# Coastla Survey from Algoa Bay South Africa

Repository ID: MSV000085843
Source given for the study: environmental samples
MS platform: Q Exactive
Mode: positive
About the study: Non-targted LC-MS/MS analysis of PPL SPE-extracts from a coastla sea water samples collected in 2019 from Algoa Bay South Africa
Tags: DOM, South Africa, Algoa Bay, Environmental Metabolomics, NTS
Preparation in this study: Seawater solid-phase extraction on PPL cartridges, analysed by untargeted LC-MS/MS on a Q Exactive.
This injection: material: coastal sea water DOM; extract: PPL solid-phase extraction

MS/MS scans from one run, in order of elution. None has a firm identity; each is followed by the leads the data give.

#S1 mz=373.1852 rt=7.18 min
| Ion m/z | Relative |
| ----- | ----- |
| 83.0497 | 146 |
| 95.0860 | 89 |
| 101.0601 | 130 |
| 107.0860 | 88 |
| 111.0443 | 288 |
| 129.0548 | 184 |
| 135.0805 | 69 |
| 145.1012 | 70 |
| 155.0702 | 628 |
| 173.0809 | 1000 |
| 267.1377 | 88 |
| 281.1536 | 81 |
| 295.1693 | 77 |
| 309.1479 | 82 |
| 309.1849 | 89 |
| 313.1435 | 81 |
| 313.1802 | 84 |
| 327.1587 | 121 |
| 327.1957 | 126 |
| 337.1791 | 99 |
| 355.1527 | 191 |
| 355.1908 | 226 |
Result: Formula candidates: C18H29O8+, score 0.68. The first would be C18H28O8 as [M+H]+. Under C18H29O8+: peaks explained: 173.0809 C8H13O4+, 155.0702 C8H11O3+, 145.1012 C11H13+, 135.0805 C9H11O+, 129.0548 C6H9O3+, 111.0443 C6H7O2+, 107.0860 C8H11+, 101.0601 C5H9O2+, 95.0860 C7H11+, 83.0497 C5H7O+.

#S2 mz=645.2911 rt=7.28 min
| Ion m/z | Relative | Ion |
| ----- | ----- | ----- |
| 110.0968 | 91 | C7H12N+ |
| 138.0915 | 214 | C8H12NO+ |
| 166.0862 | 369 | C9H12NO2+ |
| 285.1230 | 153 | C16H17N2O3+ |
| 297.1232 | 102 | C17H17N2O3+ |
| 299.1386 | 98 | C17H19N2O3+ |
| 309.1230 | 599 | C18H17N2O3+ |
| 311.1378 | 95 |  |
| 325.1198 | 96 | C18H17N2O4+ |
| 327.1338 | 1000 | C18H19N2O4+ |
| 337.1171 | 182 | C16H19NO7+• |
| 339.1343 | 102 | C19H19N2O4+ |
| 359.1595 | 115 |  |
| 369.1444 | 303 | C20H21N2O5+ |
| 371.1600 | 243 | C20H23N2O5+ |
| 432.1915 | 162 | C25H26N3O4+ |
| 448.1859 | 229 | C22H28N2O8+• |
| 449.1947 | 90 |  |
| 460.1866 | 263 | C26H26N3O5+ (C9H15NO3 lost) |
| 480.2141 | 155 | C26H30N3O6+ (C9H11NO2 lost) |
| 492.2125 | 362 | C27H30N3O6+ (C8H11NO2 lost) |
| 613.2666 | 97 | C34H37N4O7+ (CH4O lost) |
Result: [M+H]+ of C35H40N4O8; a weak lead is C=CC1=C(C)C(CC2=NC(=C3c4[nH]c(Cc5[nH]c(C=O)c(C)c5CCO)c(C)c4C(=O)C3C(=O)OC)C(CCC(=O)O)C2C)NC1=O or something close to it. (p = 0.51).
Candidates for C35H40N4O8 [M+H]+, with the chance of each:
  C=CC1=C(C)C(CC2=NC(=C3c4[nH]c(Cc5[nH]c(C=O)c(C)c5CCO)c(C)c4C(=O)C3C(=O)OC)C(CCC(=O)O)C2C)NC1=O: 0.30
  other: 0.70

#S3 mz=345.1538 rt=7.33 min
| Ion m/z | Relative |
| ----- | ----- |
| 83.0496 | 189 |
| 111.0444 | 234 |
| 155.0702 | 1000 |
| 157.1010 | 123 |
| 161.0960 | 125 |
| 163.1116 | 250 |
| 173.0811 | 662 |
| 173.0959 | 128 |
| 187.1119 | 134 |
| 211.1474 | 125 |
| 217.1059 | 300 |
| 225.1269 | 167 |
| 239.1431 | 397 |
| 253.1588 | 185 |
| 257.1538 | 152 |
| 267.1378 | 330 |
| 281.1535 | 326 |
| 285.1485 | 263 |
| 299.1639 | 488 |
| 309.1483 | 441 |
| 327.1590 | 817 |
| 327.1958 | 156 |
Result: Ion formula probably C16H25O8+. This ion alone may not settle the call.

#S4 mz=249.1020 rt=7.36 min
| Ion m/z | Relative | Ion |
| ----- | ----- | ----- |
| 105.0337 | 239 | C7H5O+ (C9H8N2 lost) |
| 178.0774 | 43 |  |
| 179.0853 | 70 | C14H11+ (C2H2N2O lost) |
| 182.0963 | 359 | C13H12N+ (C3HNO lost) |
| 203.1430 | 43 |  |
| 204.0806 | 131 | C15H10N+ (CH3NO lost) |
| 206.0962 | 61 | C15H12N+ (HNCO lost) |
| 207.0802 | 179 | C15H11O+ (CH2N2 lost) |
| 222.0911 | 42 | C15H12NO+ (HCN lost) |
| 231.1377 | 67 |  |
| 232.0754 | 1000 | C16H10NO+ (NH3 lost) |
| 249.1020 | 913 | C16H13N2O+ precursor |
Result: [M+H]+ of C16H12N2O; best candidate, uncertain: 2-cyano-3,3-diphenylprop-2-enamide, N#CC(C(N)=O)=C(c1ccccc1)c1ccccc1. (p = 0.51).
Candidates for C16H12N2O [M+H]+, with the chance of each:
  2-cyano-3,3-diphenylprop-2-enamide, N#CC(C(N)=O)=C(c1ccccc1)c1ccccc1: 0.51
  5-imino-3,4-diphenylpyrrol-2-one, N=C1NC(=O)C(c2ccccc2)=C1c1ccccc1: 0.03
  other: 0.46

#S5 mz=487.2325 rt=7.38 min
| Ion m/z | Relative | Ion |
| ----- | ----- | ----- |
| 95.0862 | 380 | C7H11+ |
| 105.0704 | 302 | C8H9+ |
| 107.0858 | 317 | C8H11+ |
| 109.0653 | 225 | C7H9O+ |
| 109.1017 | 268 | C8H13+ |
| 119.0857 | 350 | C9H11+ |
| 121.1013 | 366 | C9H13+ |
| 123.0809 | 226 | C8H11O+ |
| 133.1012 | 318 | C10H13+ |
| 135.0805 | 291 | C9H11O+ |
| 145.1010 | 387 | C11H13+ |
| 147.1171 | 250 | C11H15+ |
| 149.0957 | 272 | C10H13O+ |
| 157.1013 | 265 | C12H13+ |
| 159.0806 | 228 | C11H11O+ |
| 159.1168 | 317 | C12H15+ |
| 161.0958 | 261 | C11H13O+ |
| 171.1169 | 277 | C13H15+ |
| 173.0957 | 251 | C12H13O+ |
| 175.1118 | 308 | C12H15O+ |
| 469.2585 | 344 |  |
| 487.2335 | 1000 | C27H35O8+ precursor |
Result: Ion formula probably C27H35O8+. A better scan would help confirm this. (p = 0.90)

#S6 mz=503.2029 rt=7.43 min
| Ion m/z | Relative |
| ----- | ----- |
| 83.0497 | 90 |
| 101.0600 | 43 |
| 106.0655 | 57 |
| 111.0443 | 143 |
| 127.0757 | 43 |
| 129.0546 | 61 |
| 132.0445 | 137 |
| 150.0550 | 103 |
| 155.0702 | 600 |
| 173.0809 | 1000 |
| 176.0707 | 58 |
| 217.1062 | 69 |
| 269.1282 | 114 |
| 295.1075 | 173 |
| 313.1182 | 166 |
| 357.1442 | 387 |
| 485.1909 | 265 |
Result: Small ions: 173.0809 C8H13O4+, 155.0702 C8H11O3+, 129.0546 C6H9O3+, 111.0443 C6H7O2+, 106.0655 C7H8N+, 83.0497 C5H7O+. Formula candidates: C26H35N2O4S2+, score 0.50; C25H31N2O9+, score 0.14.

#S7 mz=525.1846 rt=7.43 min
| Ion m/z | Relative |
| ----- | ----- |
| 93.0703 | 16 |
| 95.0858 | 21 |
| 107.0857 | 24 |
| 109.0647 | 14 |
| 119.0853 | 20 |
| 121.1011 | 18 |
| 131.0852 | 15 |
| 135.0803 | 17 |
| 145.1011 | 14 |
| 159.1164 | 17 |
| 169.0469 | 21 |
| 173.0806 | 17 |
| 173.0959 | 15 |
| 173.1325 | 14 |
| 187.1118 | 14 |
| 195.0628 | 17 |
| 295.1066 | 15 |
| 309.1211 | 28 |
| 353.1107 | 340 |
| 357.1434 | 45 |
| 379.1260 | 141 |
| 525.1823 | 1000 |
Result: Small ions: 121.1011 C9H13+, 119.0853 C9H11+, 107.0857 C8H11+, 95.0858 C7H11+.

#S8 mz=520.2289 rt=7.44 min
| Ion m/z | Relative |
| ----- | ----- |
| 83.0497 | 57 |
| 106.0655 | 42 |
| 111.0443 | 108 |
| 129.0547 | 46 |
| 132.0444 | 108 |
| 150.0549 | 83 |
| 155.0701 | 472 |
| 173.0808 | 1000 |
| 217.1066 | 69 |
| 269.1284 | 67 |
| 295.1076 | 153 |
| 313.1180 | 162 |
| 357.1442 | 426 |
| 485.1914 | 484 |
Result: Small ions: 155.0701 C8H11O3+, 150.0549 C8H8NO2+, 132.0444 C8H6NO+, 111.0443 C6H7O2+, 83.0497 C5H7O+. Formula candidates: C25H34N3O9+, score 0.25.

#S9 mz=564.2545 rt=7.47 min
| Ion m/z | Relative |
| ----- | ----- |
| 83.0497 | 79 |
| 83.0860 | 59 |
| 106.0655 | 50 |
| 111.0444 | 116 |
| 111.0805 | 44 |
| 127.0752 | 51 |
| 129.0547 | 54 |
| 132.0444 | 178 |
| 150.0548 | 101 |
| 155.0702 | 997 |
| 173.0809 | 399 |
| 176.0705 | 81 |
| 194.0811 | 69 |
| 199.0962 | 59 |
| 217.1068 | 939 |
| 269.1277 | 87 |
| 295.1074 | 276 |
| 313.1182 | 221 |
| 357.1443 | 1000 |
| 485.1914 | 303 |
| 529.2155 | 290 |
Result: Small ions: 173.0809 C8H13O4+, 155.0702 C8H11O3+, 150.0548 C8H8NO2+, 129.0547 C6H9O3+, 127.0752 C7H11O2+, 111.0444 C6H7O2+, 83.0860 C6H11+, 83.0497 C5H7O+. Formula candidates: C27H38N3O10+, score 0.37.

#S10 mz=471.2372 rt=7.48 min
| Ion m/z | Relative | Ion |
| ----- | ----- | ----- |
| 93.0704 | 452 | C7H9+ |
| 95.0861 | 686 | C7H11+ |
| 105.0704 | 601 | C8H9+ |
| 107.0860 | 646 | C8H11+ |
| 109.0653 | 504 | C7H9O+ |
| 109.1012 | 578 | C8H13+ |
| 119.0855 | 683 | C9H11+ |
| 121.1015 | 698 | C9H13+ |
| 133.1016 | 755 | C10H13+ |
| 135.0804 | 605 | C9H11O+ |
| 137.0961 | 506 | C9H13O+ |
| 145.1015 | 467 | C11H13+ |
| 147.1169 | 526 | C11H15+ |
| 149.0963 | 557 | C10H13O+ |
| 159.1172 | 718 | C12H15+ |
| 161.0958 | 648 | C11H13O+ |
| 173.0963 | 469 | C12H13O+ |
| 175.1116 | 535 | C12H15O+ |
| 185.1326 | 477 | C14H17+ |
| 187.1120 | 443 | C13H15O+ |
| 189.0914 | 448 | C12H13O2+ |
| 453.2336 | 1000 |  |
Result: Ion formula probably C27H35O7+. (p = 0.82)

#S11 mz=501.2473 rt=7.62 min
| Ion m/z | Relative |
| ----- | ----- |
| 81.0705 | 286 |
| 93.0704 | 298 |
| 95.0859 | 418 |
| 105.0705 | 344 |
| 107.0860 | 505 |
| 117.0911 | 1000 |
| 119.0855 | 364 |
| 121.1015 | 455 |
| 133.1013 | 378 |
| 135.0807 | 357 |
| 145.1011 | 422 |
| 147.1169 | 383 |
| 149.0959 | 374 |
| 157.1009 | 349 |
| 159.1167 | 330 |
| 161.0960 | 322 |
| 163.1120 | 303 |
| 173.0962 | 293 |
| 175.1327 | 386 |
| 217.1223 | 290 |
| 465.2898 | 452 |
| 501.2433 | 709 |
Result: Formula candidates: C28H37O8+, score 0.75. The first would be C28H36O8 as [M+H]+. Under C28H37O8+: fragments: 217.1223 C14H17O2+, 175.1327 C9H19O3+, 173.0962 C12H13O+, 163.1120 C11H15O+, 161.0960 C11H13O+, 159.1167 C12H15+, 157.1009 C12H13+, 149.0959 C10H13O+, 147.1169 C11H15+, 145.1011 C11H13+, 135.0807 C9H11O+, 133.1013 C10H13+, 121.1015 C9H13+, 119.0855 C9H11+, 117.0911 C6H13O2+, 107.0860 C8H11+, 105.0705 C8H9+, 95.0859 C7H11+, 93.0704 C7H9+, 81.0705 C6H9+.

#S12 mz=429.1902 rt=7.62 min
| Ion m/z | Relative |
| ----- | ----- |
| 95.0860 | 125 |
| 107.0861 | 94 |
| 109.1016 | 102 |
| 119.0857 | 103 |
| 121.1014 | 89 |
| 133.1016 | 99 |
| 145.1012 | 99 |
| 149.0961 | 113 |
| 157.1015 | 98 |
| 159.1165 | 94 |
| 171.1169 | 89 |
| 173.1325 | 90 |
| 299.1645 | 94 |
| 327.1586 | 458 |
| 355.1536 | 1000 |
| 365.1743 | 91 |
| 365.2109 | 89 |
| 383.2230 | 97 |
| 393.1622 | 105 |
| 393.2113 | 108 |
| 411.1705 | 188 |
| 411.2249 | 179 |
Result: Small ions: 173.1325 C13H17+, 171.1169 C13H15+, 157.1015 C12H13+, 149.0961 C10H13O+, 145.1012 C11H13+, 133.1016 C10H13+, 121.1014 C9H13+, 119.0857 C9H11+, 109.1016 C8H13+, 107.0861 C8H11+, 95.0860 C7H11+.

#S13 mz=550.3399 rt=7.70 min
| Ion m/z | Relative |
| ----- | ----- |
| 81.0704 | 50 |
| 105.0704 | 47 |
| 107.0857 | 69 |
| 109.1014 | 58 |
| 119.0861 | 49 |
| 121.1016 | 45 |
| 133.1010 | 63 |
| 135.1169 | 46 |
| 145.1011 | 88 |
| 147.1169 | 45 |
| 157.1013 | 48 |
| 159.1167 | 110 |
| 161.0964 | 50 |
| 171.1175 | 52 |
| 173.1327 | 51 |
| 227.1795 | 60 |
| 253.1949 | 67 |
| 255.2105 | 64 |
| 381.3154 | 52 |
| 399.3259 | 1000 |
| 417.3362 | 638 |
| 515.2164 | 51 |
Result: The ion is C27H52NO8S+.

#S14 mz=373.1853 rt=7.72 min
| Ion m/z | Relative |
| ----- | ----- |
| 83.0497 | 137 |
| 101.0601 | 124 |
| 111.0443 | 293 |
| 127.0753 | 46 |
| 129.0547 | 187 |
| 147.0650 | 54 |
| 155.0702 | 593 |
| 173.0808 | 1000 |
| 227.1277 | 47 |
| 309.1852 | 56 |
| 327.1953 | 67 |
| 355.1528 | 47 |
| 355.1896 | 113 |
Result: Formula candidates: C18H29O8+, score 0.87. The first would be C18H28O8 as [M+H]+. Under C18H29O8+: fragment formulas: 227.1277 C12H19O4+, 173.0808 C8H13O4+, 155.0702 C8H11O3+, 147.0650 C6H11O4+, 129.0547 C6H9O3+, 127.0753 C7H11O2+, 111.0443 C6H7O2+, 101.0601 C5H9O2+, 83.0497 C5H7O+.

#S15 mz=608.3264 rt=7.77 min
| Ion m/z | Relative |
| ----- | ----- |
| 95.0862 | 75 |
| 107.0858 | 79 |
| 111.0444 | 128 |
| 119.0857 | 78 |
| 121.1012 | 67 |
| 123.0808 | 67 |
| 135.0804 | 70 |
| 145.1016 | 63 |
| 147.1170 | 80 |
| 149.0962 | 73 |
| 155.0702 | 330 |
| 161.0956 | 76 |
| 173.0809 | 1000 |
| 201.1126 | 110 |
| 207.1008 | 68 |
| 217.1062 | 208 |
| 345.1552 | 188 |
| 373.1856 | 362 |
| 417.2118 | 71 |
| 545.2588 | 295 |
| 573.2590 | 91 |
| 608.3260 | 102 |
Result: Small ions: 173.0809 C8H13O4+, 155.0702 C8H11O3+, 149.0962 C10H13O+, 147.1170 C11H15+, 145.1016 C11H13+, 135.0804 C9H11O+, 123.0808 C8H11O+, 121.1012 C9H13+, 119.0857 C9H11+, 111.0444 C6H7O2+, 107.0858 C8H11+, 95.0862 C7H11+.

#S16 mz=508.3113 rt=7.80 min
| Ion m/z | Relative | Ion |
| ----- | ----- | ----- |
| 83.0497 | 64 | C5H7O+ |
| 101.0602 | 268 | C5H9O2+ |
| 111.0444 | 486 | C6H7O2+ |
| 129.0547 | 622 | C6H9O3+ |
| 135.0805 | 47 | C9H11O+ |
| 147.0652 | 487 | C6H11O4+ |
| 183.1016 | 165 | C10H15O3+ |
| 201.1121 | 1000 | C10H17O4+ |
| 209.1173 | 44 | C12H17O3+ |
| 329.1591 | 134 |  |
| 401.2167 | 95 |  |
Result: [M+NH4]+ of C24H42O10, probably O=C(CCCCC(=O)OCCCCOC(=O)CCCCC(=O)OCCCCO)OCCCCO. Class: Carboxylic acids and derivatives. (p = 0.77).
Candidates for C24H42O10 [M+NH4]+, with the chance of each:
  O=C(CCCCC(=O)OCCCCOC(=O)CCCCC(=O)OCCCCO)OCCCCO: 0.77
  other: 0.23

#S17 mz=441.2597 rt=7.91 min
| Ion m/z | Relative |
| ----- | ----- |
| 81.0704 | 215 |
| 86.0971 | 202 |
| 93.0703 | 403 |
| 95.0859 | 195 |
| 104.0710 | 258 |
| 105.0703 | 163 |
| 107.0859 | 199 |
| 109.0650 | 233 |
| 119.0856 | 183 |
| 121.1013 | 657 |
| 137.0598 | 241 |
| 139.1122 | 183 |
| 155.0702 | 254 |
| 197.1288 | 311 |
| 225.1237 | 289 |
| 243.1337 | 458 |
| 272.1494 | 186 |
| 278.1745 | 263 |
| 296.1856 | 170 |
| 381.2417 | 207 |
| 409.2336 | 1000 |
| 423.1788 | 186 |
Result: Losses from the precursor: CH4O to 409.2336. Small ions: 155.0702 C8H11O3+, 139.1122 C9H15O+, 121.1013 C9H13+, 119.0856 C9H11+, 109.0650 C7H9O+, 107.0859 C8H11+, 105.0703 C8H9+, 104.0710 C4H10NO2+, 95.0859 C7H11+, 93.0703 C7H9+, 86.0971 C5H12N+, 81.0704 C6H9+. Formula candidates: C22H37N2O7+, score 0.15.

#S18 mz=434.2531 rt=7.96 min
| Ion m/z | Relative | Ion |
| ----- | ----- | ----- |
| 91.0546 | 147 | C7H7+ |
| 93.0703 | 47 | C7H9+ |
| 105.0703 | 57 | C8H9+ |
| 119.0857 | 42 | C9H11+ |
| 135.0444 | 40 | C8H7O2+ |
| 145.1011 | 226 | C11H13+ |
| 149.0595 | 55 | C9H9O2+ |
| 163.1121 | 42 | C11H15O+ |
| 173.0962 | 79 | C12H13O+ |
| 175.1117 | 50 | C12H15O+ |
| 191.1064 | 174 | C12H15O2+ |
| 335.2015 | 47 | C23H27O2+ (CH9NO4 lost) |
| 353.2120 | 56 | C23H29O3+ (CH7NO3 lost) |
| 363.1963 | 42 | C24H27O3+ (H9NO3 lost) |
| 371.1822 | 50 |  |
| 371.2241 | 44 |  |
| 381.2073 | 89 | C24H29O4+ (2 H2O + NH3 lost) |
| 399.1783 | 64 |  |
| 399.2223 | 122 |  |
| 417.2285 | 1000 | C24H33O6+ (NH3 lost) |
Result: [M+NH4]+ of C24H32O6; a weak lead is Hellebrigenin, CC12CCC3C(CCC4(O)CC(O)CCC34C=O)C1(O)CCC2c1ccc(=O)oc1 or something close to it. (p = 0.51).
Candidates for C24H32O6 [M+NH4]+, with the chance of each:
  Hellebrigenin, CC12CCC3C(CCC4(O)CC(O)CCC34C=O)C1(O)CCC2c1ccc(=O)oc1: 0.39
  Arenobufagin, CC12CCC(O)CC1CCC1C2C(O)C(=O)C2(C)C(c3ccc(=O)oc3)CCC12O: 0.24
  Asperterpene F, C=C1CC2C3(C)CCC(=O)C(C)(C)C3C(=O)C(O)C2(C)C2C(=O)OC(C)C(=O)C12C: 0.14
  other: 0.23

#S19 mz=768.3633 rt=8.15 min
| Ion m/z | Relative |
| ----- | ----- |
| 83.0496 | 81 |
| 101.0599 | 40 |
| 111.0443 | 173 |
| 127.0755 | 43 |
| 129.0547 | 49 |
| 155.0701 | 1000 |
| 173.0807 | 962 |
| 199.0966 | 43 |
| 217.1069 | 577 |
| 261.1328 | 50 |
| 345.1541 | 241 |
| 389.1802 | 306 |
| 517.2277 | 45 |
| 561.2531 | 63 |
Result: Small ions: 155.0701 C8H11O3+, 111.0443 C6H7O2+, 83.0496 C5H7O+.

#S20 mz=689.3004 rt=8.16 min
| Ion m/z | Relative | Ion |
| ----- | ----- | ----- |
| 83.0497 | 86 | C5H7O+ |
| 101.0603 | 41 | C5H9O2+ |
| 111.0443 | 215 | C6H7O2+ |
| 127.0757 | 43 | C7H11O2+ |
| 129.0548 | 68 | C6H9O3+ |
| 155.0702 | 831 | C8H11O3+ |
| 173.0809 | 1000 | C8H13O4+ |
| 217.1066 | 174 | C10H17O5+ |
| 345.1543 | 358 | C16H25O8+ |
| 689.2915 | 57 |  |
Result: Ion formula probably C32H49O16+. (p = 0.68).
Candidates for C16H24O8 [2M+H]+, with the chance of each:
  1,4,11,14-tetraoxacycloicosane-5,10,15,20-tetrone, O=C1CCCCC(=O)OCCOC(=O)CCCCC(=O)OCCO1: 0.30
  other: 0.70

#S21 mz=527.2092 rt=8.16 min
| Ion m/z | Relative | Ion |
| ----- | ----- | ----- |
| 83.0495 | 10 | C5H7O+ |
| 93.0702 | 10 | C7H9+ |
| 95.0857 | 12 | C7H11+ |
| 107.0858 | 12 | C8H11+ |
| 111.0440 | 15 | C6H7O2+ |
| 119.0854 | 11 | C9H11+ |
| 133.1010 | 12 | C10H13+ |
| 145.1011 | 10 | C11H13+ |
| 155.0702 | 76 | C8H11O3+ |
| 159.1167 | 10 | C12H15+ |
| 169.0471 | 59 | C6H10NaO4+ |
| 173.0806 | 32 | C8H13O4+ |
| 183.0628 | 63 | C7H12NaO4+ |
| 187.0964 | 72 | C9H15O4+ |
| 195.0628 | 34 | C8H12NaO4+ |
| 199.0957 | 10 |  |
| 209.0783 | 17 | C9H14NaO4+ |
| 341.1204 | 193 | C14H22NaO8+ (C9H14O4 lost) |
| 355.1361 | 220 | C15H24NaO8+ (C8H12O4 lost) |
| 367.1359 | 84 | C16H24NaO8+ (C7H12O4 lost) |
| 381.1516 | 98 | C17H26NaO8+ (C6H10O4 lost) |
| 527.2082 | 1000 | C23H36NaO12+ precursor |
Result: C23H36NaO12+; most likely C23H36O12 as [M+Na]+. No structure assigned. This ion alone may not settle the call. (p = 0.88)

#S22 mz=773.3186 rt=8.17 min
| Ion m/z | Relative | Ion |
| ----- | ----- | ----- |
| 83.0499 | 29 | C5H7O+ |
| 83.0859 | 36 | C6H11+ |
| 111.0447 | 36 | C6H7O2+ |
| 155.0580 | 30 |  |
| 155.0701 | 233 | C8H11O3+ |
| 173.0813 | 84 | C8H13O4+ |
| 213.0730 | 117 | C8H14NaO5+ |
| 217.1067 | 70 | C10H17O5+ |
| 239.0887 | 35 | C10H16NaO5+ |
| 257.1003 | 51 | C10H18NaO6+ |
| 283.1158 | 27 | C12H20NaO6+ |
| 341.1210 | 45 | C14H22NaO8+ |
| 367.1353 | 42 |  |
| 385.1466 | 274 | C16H26NaO9+ |
| 411.1611 | 118 |  |
| 429.1721 | 113 |  |
| 455.1873 | 40 |  |
| 557.2216 | 129 | C24H38NaO13+ |
| 583.2356 | 114 | C26H40NaO13+ (C8H14O5 lost) |
| 601.2475 | 72 | C26H42NaO14+ (C8H12O4 lost) |
| 627.2646 | 25 |  |
| 773.3185 | 1000 | C34H54NaO18+ precursor |
Result: Ion formula probably C34H54NaO18+. (p = 0.69).
Candidates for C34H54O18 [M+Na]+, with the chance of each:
  O=C(CCCCC(=O)OCCOC(=O)CCCCC(=O)OCCOC(=O)CCCCC(=O)OCCOC(=O)CCCCC(=O)OCCO)OCCO (in silico): 0.10
  other: 0.90
